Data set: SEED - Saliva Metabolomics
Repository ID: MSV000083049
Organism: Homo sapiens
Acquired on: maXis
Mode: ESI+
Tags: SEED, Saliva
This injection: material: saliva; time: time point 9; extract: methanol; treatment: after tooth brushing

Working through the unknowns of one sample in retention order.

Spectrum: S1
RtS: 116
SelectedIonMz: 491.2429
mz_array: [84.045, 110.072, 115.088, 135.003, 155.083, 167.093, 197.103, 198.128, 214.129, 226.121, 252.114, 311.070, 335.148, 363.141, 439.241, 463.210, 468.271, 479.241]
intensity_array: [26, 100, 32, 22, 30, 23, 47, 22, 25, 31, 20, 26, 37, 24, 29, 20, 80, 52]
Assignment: Losses from the precursor: C2H4 to 463.210. Low-mass fragments fit 115.088 C5H11N2O+, 84.045 C4H6NO+. No formula scored well. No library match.

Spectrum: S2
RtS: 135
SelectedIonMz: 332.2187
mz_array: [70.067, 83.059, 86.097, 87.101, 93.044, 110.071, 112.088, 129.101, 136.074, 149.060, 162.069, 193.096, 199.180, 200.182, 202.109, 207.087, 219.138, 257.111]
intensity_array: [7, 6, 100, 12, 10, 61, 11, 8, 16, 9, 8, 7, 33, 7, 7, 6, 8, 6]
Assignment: Ion formula probably C15H30N3O5+. A better scan would help confirm this.
Annotated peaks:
- 70.067: C4H8N+
- 83.059: C4H7N2+
- 86.097: C5H12N+
- 93.044: C5H5N2+
- 110.071: C5H8N3+
- 129.101: C6H13N2O+
- 136.074: C8H10NO+ (C7H20N2O4 lost)
- 149.060: C9H9O2+ (C6H21N3O3 lost)
- 199.180: C11H23N2O+ (C4H7NO4 lost)
- 219.138: C14H19O2+ (CH11N3O3 lost)

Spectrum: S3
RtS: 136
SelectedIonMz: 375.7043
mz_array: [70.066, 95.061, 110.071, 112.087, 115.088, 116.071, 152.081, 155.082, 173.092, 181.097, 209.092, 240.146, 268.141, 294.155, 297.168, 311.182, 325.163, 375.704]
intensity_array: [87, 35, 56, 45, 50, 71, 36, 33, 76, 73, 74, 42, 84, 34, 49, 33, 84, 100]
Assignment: Low-mass fragments fit 116.071 C5H10NO2+, 115.088 C5H11N2O+, 95.061 C5H7N2+, 70.066 C4H8N+. No formula scored well. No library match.

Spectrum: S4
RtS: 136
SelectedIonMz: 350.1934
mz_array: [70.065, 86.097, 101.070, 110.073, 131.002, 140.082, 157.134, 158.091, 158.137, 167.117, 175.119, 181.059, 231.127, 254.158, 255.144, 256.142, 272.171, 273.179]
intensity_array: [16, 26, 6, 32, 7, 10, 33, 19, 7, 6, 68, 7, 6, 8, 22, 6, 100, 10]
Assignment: Low-mass fragments fit 101.070 C4H9N2O+, 86.097 C5H12N+, 70.065 C4H8N+. No formula scored well. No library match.

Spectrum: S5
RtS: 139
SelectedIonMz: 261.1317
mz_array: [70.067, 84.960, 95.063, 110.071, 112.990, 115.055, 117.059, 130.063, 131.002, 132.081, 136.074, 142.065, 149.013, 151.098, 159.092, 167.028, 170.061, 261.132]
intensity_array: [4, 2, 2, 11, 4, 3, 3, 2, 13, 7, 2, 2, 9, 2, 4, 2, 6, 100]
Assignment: Low-mass fragments fit 70.067 C4H8N+. No formula scored well. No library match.

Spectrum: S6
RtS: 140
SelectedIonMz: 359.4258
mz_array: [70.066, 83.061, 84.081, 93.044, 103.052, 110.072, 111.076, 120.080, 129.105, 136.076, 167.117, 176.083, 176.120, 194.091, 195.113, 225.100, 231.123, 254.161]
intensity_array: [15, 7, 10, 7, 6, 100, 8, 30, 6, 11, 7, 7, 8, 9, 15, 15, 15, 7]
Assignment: Low-mass fragments fit 84.081 C5H10N+, 83.061 C4H7N2+, 70.066 C4H8N+. No formula scored well. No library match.

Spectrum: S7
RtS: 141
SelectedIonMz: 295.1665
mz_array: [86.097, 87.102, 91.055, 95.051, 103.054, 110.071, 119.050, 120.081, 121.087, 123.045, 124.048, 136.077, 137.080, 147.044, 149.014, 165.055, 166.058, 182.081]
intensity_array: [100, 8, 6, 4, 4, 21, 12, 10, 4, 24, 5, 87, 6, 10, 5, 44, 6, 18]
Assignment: Tentatively H-Leu-Tyr-OH, CC(C)CC(N)C(=O)NC(Cc1ccc(O)cc1)C(=O)O or a related isomer (C15H22N2O4, [M+H]+). Class: Carboxylic acids and derivatives.
Candidates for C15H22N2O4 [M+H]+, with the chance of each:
- H-Leu-Tyr-OH, CC(C)CC(N)C(=O)NC(Cc1ccc(O)cc1)C(=O)O (0.57)
- Ile-Tyr, CCC(C)C(N)C(=O)NC(Cc1ccc(O)cc1)C(=O)O (0.09)
- other (0.34)
Annotated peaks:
- 86.097: C5H12N+
- 91.055: C7H7+
- 119.050: C8H7O+ (C7H16N2O3 lost)
- 120.081: C8H10N+ (C7H13NO4 lost)
- 121.087: C5H13O3+ (C10H10N2O lost)
- 123.045: C7H7O2+ (C8H16N2O2 lost)
- 136.077: C8H10NO+ (C7H13NO3 lost)
- 147.044: C9H7O2+ (C6H16N2O2 lost)
- 165.055: C9H9O3+ (C6H14N2O lost)
- 182.081: C9H12NO3+ (C6H11NO lost)

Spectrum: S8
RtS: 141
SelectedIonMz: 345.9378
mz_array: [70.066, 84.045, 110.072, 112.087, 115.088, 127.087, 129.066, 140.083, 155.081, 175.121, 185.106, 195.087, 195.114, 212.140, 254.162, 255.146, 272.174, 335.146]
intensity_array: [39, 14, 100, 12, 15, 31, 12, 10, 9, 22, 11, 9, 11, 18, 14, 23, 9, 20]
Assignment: Low-mass fragments fit 115.088 C5H11N2O+, 84.045 C4H6NO+, 70.066 C4H8N+. No formula scored well. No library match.

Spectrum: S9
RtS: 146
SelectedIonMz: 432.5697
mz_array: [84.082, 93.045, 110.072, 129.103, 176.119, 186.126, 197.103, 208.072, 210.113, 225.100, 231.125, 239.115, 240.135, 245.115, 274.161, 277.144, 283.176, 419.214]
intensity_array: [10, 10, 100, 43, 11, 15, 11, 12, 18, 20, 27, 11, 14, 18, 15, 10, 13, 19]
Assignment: Low-mass fragments fit 84.082 C5H10N+. No formula scored well. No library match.

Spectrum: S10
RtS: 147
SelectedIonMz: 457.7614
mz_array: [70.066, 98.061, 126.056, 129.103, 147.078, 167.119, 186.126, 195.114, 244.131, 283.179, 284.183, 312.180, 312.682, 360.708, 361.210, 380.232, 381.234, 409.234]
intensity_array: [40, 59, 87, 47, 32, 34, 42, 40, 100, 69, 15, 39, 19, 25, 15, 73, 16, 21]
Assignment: Low-mass fragments fit 70.066 C4H8N+. No formula scored well. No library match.

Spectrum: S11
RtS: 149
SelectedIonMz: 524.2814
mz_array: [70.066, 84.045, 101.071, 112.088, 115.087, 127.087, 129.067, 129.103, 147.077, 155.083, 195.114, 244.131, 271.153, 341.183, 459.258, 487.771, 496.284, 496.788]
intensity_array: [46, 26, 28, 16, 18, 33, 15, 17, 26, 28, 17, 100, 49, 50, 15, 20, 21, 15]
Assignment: Losses from the precursor: CO to 496.284. Low-mass fragments fit 115.087 C5H11N2O+, 101.071 C4H9N2O+, 84.045 C4H6NO+, 70.066 C4H8N+. No formula scored well. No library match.

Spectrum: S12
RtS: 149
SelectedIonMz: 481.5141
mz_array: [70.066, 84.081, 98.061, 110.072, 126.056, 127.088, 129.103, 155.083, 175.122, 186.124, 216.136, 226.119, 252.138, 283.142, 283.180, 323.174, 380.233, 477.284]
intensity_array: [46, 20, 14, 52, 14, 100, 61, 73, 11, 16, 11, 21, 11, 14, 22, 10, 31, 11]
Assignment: Low-mass fragments fit 84.081 C5H10N+, 70.066 C4H8N+. No formula scored well. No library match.

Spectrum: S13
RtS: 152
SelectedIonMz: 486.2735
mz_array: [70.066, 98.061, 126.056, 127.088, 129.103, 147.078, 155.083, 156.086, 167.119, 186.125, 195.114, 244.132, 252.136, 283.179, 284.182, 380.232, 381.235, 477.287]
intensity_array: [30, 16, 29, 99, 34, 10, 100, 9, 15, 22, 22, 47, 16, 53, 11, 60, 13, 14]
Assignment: Low-mass fragments fit 167.119 C9H15N2O+, 129.103 C6H13N2O+, 126.056 C6H8NO2+, 70.066 C4H8N+. Candidate ion formulas, none certain: C30H36N3O3+, score 0.09. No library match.

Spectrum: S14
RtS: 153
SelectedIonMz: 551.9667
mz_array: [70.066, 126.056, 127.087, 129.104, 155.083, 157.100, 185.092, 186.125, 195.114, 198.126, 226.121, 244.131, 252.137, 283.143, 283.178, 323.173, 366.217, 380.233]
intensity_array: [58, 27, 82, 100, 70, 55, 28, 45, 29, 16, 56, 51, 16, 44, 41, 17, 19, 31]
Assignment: Low-mass fragments fit 129.104 C6H13N2O+, 126.056 C6H8NO2+, 70.066 C4H8N+. No formula scored well. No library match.

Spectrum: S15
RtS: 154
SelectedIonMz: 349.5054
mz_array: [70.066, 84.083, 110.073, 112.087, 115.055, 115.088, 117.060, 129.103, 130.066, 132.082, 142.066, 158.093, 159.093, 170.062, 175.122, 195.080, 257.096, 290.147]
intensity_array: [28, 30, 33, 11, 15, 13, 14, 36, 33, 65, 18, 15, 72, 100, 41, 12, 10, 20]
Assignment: Low-mass fragments fit 115.088 C5H11N2O+, 70.066 C4H8N+. No formula scored well. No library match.

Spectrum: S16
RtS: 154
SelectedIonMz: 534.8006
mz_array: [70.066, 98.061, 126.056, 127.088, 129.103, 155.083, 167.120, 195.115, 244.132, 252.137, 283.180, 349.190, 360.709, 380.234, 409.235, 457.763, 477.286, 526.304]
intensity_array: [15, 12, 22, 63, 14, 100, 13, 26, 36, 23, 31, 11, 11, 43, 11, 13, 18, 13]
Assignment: Low-mass fragments fit 127.088 C6H11N2O+, 126.056 C6H8NO2+, 98.061 C5H8NO+, 70.066 C4H8N+. No formula scored well. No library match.

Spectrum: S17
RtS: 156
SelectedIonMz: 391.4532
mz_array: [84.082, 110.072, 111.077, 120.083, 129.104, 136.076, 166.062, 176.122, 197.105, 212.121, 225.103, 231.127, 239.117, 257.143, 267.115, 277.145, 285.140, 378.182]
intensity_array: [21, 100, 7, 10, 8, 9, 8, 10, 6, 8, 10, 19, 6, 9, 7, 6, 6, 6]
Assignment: Low-mass fragments fit 129.104 C6H13N2O+, 84.082 C5H10N+. No formula scored well. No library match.

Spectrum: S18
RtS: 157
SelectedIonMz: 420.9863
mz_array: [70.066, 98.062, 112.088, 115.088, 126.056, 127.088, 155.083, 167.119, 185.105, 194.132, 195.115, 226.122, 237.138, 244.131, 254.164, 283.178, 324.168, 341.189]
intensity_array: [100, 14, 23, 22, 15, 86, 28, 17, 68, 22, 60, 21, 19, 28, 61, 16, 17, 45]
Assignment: Low-mass fragments fit 167.119 C9H15N2O+, 115.088 C5H11N2O+, 98.062 C5H8NO+, 70.066 C4H8N+. No formula scored well. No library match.

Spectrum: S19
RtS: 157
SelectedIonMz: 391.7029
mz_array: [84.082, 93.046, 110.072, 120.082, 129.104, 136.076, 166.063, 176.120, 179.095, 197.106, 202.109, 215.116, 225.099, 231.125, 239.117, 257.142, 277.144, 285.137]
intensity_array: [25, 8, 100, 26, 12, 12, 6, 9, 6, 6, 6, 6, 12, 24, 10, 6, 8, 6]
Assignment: Low-mass fragments fit 129.104 C6H13N2O+, 84.082 C5H10N+. No formula scored well. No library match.

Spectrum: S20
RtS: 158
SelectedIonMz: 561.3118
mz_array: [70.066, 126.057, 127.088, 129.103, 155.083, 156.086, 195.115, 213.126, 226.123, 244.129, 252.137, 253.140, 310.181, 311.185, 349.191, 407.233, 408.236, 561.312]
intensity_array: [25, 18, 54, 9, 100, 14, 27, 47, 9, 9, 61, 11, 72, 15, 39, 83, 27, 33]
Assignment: Low-mass fragments fit 127.088 C6H11N2O+, 126.057 C6H8NO2+, 70.066 C4H8N+. No formula scored well. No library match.

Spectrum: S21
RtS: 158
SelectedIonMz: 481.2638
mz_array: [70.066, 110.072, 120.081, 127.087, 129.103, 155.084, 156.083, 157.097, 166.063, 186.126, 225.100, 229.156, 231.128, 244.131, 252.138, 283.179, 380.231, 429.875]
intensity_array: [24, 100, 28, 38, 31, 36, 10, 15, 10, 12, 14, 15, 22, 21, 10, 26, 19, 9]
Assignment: Low-mass fragments fit 129.103 C6H13N2O+, 70.066 C4H8N+. No formula scored well. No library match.

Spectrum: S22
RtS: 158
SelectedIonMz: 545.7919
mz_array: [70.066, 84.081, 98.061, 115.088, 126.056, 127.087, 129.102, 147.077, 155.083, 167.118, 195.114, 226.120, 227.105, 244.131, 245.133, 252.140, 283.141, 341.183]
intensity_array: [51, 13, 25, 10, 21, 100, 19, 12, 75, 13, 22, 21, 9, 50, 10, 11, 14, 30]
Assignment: Low-mass fragments fit 115.088 C5H11N2O+, 84.081 C5H10N+, 70.066 C4H8N+. No formula scored well. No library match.

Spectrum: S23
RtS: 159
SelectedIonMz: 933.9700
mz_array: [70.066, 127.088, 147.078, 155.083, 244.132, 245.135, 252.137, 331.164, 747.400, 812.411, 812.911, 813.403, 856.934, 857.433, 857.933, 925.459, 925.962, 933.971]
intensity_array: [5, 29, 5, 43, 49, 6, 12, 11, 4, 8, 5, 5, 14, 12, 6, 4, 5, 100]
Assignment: Low-mass fragments fit 127.088 C6H11N2O+, 70.066 C4H8N+. No formula scored well. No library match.

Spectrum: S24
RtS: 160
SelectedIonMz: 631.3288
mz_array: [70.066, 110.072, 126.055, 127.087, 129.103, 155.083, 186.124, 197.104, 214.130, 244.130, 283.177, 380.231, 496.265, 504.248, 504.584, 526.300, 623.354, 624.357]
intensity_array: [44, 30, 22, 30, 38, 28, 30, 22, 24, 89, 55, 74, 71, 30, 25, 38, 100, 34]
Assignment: Low-mass fragments fit 70.066 C4H8N+. No formula scored well. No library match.

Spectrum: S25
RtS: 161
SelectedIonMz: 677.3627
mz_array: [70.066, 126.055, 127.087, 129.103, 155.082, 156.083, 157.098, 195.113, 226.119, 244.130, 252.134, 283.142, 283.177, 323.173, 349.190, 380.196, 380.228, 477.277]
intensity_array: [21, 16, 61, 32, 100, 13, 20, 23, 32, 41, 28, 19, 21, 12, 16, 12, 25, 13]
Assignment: Low-mass fragments fit 70.066 C4H8N+. No formula scored well. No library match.
